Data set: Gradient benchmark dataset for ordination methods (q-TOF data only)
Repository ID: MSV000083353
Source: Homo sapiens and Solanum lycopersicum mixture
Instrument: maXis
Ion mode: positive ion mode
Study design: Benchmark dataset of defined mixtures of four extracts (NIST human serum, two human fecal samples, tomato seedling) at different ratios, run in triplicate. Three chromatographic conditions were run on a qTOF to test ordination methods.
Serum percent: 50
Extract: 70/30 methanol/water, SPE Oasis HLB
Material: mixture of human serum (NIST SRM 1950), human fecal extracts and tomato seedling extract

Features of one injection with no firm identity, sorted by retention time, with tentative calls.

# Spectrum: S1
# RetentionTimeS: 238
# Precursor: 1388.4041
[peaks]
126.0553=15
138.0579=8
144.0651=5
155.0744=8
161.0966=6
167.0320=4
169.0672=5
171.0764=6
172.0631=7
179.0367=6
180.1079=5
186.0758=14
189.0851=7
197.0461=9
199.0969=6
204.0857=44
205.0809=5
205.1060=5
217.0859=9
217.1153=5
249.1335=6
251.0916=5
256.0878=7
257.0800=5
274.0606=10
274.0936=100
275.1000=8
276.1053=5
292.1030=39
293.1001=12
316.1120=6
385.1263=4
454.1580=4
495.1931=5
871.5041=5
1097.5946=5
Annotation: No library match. No confident formula. By mass alone: 171.0764 C7H11N2O3+, 126.0553 C6H8NO2+.

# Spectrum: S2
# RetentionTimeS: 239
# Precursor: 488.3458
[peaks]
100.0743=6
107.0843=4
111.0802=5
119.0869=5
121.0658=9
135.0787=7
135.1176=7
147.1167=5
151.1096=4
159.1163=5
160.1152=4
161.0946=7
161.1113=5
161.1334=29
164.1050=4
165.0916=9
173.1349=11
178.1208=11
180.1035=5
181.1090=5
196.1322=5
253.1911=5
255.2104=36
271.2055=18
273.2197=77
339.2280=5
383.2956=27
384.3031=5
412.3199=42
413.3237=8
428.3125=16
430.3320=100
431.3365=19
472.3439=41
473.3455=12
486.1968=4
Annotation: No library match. No confident formula. By mass alone: 159.1163 C12H15+, 147.1167 C11H15+.

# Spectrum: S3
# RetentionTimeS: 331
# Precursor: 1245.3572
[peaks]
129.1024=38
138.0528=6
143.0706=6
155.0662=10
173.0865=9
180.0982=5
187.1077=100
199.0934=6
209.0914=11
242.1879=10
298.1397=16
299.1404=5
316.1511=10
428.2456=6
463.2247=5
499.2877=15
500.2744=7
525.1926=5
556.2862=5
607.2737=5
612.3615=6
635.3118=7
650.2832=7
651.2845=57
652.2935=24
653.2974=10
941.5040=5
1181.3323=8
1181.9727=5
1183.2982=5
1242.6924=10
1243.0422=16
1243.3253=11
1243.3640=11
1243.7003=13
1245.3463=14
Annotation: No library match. No confident formula. By mass alone: 143.0706 C7H11O3+, 129.1024 C6H13N2O+.
